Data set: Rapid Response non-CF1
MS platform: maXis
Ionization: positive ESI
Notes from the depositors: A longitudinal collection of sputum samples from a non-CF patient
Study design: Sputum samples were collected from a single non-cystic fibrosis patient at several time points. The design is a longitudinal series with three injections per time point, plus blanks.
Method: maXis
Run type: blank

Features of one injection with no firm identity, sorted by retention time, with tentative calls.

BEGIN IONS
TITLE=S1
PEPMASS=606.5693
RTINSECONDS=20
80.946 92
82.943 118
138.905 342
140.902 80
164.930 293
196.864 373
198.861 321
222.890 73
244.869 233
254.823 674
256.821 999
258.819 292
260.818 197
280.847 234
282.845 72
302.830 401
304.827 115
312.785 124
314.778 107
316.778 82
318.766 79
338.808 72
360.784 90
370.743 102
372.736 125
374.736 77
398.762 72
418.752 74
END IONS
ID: Likely inorganic or metal-containing ion. (p = 0.65)

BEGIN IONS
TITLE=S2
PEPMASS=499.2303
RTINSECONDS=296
140.072 70
151.978 54
154.876 91
173.020 62
175.131 74
176.063 60
181.119 58 C9H18NaO2+
211.092 48
221.899 63
244.881 102
257.323 56
261.109 999 C13H18NaO4+
262.115 184
263.872 55
263.937 49
266.968 49
288.160 69
340.163 77
343.037 89
344.998 54
345.146 65
349.871 76
362.846 76
381.844 51
401.401 77
440.304 65
457.138 58
497.253 62
END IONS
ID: Best ion formula, uncertain: C26H36NaO8+. (p = 0.62)

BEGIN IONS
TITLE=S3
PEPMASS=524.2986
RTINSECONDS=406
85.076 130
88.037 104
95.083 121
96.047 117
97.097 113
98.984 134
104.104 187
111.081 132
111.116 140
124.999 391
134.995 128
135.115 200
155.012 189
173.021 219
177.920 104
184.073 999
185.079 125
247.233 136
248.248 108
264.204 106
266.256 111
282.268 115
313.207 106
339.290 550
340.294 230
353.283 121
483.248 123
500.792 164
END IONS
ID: Best ion formula, uncertain: C24H47NO9P+.
